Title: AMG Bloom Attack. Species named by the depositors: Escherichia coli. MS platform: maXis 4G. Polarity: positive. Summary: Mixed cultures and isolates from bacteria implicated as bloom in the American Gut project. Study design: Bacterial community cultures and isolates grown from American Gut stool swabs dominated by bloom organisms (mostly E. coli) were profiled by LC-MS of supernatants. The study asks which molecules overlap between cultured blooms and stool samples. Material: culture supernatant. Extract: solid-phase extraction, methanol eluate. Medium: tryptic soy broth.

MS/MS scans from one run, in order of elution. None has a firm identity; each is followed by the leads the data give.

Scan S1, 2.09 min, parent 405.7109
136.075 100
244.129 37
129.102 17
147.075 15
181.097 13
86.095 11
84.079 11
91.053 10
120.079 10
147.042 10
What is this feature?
Small ions: 147.075 C5H11N2O3+, 86.095 C5H12N+, 84.079 C5H10N+.

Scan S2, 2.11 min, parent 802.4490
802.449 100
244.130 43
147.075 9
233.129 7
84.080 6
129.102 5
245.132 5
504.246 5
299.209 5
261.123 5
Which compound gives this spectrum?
Peaks explained: 233.129 C13H17N2O2+, 147.075 C5H11N2O3+. [M+H]+ of C38H59N9O10; a weak lead is CC(NC(=O)C(N)CCCCN)C(=O)NC(C(=O)N1CCCC1C(=O)NC(Cc1ccc(O)cc1)C(=O)N1CCCC1C(=O)NC(CCC(N)=O)C(=O)O)C(C)C or something close to it. Class: Carboxylic acids and derivatives.
Structure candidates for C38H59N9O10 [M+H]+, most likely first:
  CC(NC(=O)C(N)CCCCN)C(=O)NC(C(=O)N1CCCC1C(=O)NC(Cc1ccc(O)cc1)C(=O)N1CCCC1C(=O)NC(CCC(N)=O)C(=O)O)C(C)C (56%)
  other (44%)

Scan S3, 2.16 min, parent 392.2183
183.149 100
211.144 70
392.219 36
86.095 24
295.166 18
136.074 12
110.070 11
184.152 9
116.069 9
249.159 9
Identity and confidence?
[M+H]+ of C20H29N3O5; a weak lead is Pro-Leu-Tyr, CC(C)CC(NC(=O)C1CCCN1)C(=O)NC(Cc1ccc(O)cc1)C(=O)O or something close to it.
Structure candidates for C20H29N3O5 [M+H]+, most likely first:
  Pro-Leu-Tyr, CC(C)CC(NC(=O)C1CCCN1)C(=O)NC(Cc1ccc(O)cc1)C(=O)O (14%)
  Pro-Ile-Tyr, CCC(C)C(NC(=O)C1CCCN1)C(=O)NC(Cc1ccc(O)cc1)C(=O)O (7%)
  other (79%)

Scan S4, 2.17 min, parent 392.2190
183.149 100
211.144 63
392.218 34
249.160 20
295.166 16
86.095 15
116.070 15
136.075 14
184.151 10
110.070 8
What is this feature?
Peaks explained: 249.160 C14H21N2O2+, 211.144 C11H19N2O2+, 183.149 C10H19N2O+. [M+H]+ of C20H29N3O5; a weak lead is Pro-Leu-Tyr, CC(C)CC(NC(=O)C1CCCN1)C(=O)NC(Cc1ccc(O)cc1)C(=O)O or something close to it.
Structure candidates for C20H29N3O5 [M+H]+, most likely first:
  Pro-Leu-Tyr, CC(C)CC(NC(=O)C1CCCN1)C(=O)NC(Cc1ccc(O)cc1)C(=O)O (14%)
  Pro-Ile-Tyr, CCC(C)C(NC(=O)C1CCCN1)C(=O)NC(Cc1ccc(O)cc1)C(=O)O (7%)
  other (79%)

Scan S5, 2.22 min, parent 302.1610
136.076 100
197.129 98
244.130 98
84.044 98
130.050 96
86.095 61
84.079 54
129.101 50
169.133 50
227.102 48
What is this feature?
Small ions: 86.095 C5H12N+, 84.079 C5H10N+.

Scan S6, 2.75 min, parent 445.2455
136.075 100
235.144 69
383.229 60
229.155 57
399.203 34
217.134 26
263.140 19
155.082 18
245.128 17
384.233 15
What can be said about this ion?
Tentative formulas, best first: C23H33N4O5+, score 0.11. Losses from the precursor: C2H6O to 399.203.

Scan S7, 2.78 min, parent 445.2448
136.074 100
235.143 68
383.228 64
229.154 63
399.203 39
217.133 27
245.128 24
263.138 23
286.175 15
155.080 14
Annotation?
Tentative formulas, best first: C23H33N4O5+, score 0.09. Losses from the precursor: C2H6O to 399.203.

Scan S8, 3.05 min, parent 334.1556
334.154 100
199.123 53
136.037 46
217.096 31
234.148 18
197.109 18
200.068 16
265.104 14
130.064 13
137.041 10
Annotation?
Main product ions: 217.096 C12H13N2O2+, 199.123 C13H15N2+, 136.037 C7H6NO2+. Tentatively Tilivalline, O=C1c2cccc(O)c2NC(c2c[nH]c3ccccc23)C2CCCN12 (C20H19N3O2, [M+H]+).
Structure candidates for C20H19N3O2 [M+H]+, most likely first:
  Tilivalline, O=C1c2cccc(O)c2NC(c2c[nH]c3ccccc23)C2CCCN12 (60%)
  other (40%)

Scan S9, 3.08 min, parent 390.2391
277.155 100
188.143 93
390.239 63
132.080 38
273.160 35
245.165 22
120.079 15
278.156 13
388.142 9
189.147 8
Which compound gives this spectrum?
Best ion formula, uncertain: C21H32N3O4+.

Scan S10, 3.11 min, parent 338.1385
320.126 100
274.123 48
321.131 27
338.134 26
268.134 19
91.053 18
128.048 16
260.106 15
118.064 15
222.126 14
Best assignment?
Best ion formula, uncertain: C20H20NO4+.

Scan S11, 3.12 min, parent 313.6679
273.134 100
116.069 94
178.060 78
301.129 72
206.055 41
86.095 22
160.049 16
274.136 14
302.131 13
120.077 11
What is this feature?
Small ions: 86.095 C5H12N+.

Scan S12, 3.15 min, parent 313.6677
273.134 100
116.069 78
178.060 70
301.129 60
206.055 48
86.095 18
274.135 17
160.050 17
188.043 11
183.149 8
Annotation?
Small ions: 86.095 C5H12N+.

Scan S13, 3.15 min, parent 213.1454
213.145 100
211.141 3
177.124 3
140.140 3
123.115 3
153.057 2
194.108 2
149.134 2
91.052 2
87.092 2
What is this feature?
Best ion formula, uncertain: C10H22NaO3+. Another ion of the same compound would help confirm this.

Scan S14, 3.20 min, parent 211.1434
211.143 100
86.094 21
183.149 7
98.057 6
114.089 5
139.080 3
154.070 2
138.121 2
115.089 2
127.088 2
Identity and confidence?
Ion formula C11H19N2O2+; adduct and structure open.

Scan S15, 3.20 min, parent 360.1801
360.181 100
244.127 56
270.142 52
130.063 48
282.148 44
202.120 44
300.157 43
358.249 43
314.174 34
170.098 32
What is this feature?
Best ion formula, uncertain: C20H26NO5+.

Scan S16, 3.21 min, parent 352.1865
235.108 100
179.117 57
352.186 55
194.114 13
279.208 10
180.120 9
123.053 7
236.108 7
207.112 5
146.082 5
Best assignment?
Tentative formulas, best first: C17H26N3O5+, score 0.14.

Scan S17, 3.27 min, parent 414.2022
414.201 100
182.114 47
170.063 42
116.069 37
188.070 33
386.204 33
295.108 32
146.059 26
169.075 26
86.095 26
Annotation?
Best ion formula, uncertain: C22H28N3O5+. This scan alone may not settle the call.

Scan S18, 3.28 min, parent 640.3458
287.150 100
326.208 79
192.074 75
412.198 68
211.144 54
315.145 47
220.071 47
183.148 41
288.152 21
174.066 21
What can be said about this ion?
Likely formula C32H45N7O7 ([M+H]+, ion C32H46N7O7+). Class: Carboxylic acids and derivatives.

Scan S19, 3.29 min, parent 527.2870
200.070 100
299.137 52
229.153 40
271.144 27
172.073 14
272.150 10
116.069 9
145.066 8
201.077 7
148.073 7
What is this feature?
Small ions: 116.069 C5H10NO2+.

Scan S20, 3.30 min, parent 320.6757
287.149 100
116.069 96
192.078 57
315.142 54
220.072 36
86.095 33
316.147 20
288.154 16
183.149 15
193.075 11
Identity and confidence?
Small ions: 116.069 C5H10NO2+, 86.095 C5H12N+.

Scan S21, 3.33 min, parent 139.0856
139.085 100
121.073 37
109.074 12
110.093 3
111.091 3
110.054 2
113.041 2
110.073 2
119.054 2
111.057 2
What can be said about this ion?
Ion formula C7H11N2O+; adduct and structure open. This scan alone may not settle the call.

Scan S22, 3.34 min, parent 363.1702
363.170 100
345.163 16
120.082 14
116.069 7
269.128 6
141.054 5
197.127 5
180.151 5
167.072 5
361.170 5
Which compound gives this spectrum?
Best ion formula, uncertain: C22H23N2O3+.
Structure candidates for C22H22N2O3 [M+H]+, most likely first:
  NC(=O)c1cccc(Cn2c3c(c4cccc(C(=O)O)c42)CCCCC3)c1 (19%)
  other (81%)

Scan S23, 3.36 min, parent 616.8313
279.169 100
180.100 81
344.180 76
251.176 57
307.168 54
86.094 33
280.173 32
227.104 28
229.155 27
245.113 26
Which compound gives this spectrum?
Unknown.

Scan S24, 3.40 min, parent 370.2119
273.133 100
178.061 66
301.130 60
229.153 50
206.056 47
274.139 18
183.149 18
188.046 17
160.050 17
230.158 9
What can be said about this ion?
Best ion formula, uncertain: C21H28N3O3+. Another ion of the same compound would help confirm this.

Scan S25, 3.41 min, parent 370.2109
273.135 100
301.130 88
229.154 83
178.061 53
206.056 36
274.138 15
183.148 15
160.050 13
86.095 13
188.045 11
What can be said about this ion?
Best ion formula, uncertain: C21H28N3O3+. Another ion of the same compound would help confirm this.

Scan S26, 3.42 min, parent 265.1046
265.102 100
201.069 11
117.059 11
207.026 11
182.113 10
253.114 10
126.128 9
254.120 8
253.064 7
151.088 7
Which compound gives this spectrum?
Best ion formula, uncertain: C12H18NaO5+. Another ion of the same compound would help confirm this.

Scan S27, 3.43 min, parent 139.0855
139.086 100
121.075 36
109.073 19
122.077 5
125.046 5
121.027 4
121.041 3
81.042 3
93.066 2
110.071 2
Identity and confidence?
Likely formula C7H10N2O ([M+H]+, ion C7H11N2O+). This scan alone may not settle the call.

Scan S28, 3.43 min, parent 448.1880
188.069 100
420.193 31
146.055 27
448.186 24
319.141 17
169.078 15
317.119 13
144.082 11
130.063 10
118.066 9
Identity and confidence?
Best ion formula, uncertain: C25H26N3O5+. This scan alone may not settle the call.

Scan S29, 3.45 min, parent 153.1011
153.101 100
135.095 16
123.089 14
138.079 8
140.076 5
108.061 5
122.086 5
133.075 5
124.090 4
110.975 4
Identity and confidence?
Ion formula C8H13N2O+; adduct and structure open. This scan alone may not settle the call.

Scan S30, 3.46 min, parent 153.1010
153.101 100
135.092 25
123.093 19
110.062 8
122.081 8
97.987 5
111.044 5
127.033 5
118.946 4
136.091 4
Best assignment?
Ion formula C8H13N2O+; adduct and structure open. This scan alone may not settle the call.

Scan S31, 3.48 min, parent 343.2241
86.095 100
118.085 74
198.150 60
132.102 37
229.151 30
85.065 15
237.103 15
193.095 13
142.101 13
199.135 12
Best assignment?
Best ion formula, uncertain: C17H31N2O5+. Class: Carboxylic acids and derivatives. This scan alone may not settle the call.

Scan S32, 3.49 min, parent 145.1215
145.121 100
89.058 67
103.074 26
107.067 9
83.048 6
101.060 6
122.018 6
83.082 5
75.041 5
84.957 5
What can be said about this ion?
Likely formula C8H16O2 ([M+H]+, ion C8H17O2+). This scan alone may not settle the call.
Structure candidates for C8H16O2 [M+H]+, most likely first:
  octanoate, CCCCCCCC(=O)O (29%)
  Methyl heptanoate, CCCCCCC(=O)OC (18%)
  Hexyl acetate, CCCCCCOC(C)=O (11%)
  other (42%)

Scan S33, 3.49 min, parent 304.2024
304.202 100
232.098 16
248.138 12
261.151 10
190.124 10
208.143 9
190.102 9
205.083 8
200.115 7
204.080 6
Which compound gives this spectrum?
Best ion formula, uncertain: C17H26N3O2+. This scan alone may not settle the call.

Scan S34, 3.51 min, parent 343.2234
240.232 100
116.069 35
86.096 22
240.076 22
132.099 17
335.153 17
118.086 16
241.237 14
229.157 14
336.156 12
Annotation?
Likely formula C17H30N2O5 ([M+H]+, ion C17H31N2O5+). This scan alone may not settle the call.
